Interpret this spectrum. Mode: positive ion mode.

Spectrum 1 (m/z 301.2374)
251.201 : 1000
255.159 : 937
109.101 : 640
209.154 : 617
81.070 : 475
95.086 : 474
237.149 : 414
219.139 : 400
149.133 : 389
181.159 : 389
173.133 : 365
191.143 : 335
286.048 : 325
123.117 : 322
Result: C17H33O4+; most likely C17H32O4 as [M+H]+. No structure assigned. This scan alone may not settle the call. RT 20.1 min.

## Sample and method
Listed for the study as a whole: Synechococcus, environmental samples
Mass spectrometer: Q Exactive HF
Preparation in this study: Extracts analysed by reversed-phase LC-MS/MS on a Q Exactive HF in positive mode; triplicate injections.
Method: positive mode LC-MS/MS, Q Exactive HF
Study: DOM Interlab-LCMS 2021 - Lab24
MassIVE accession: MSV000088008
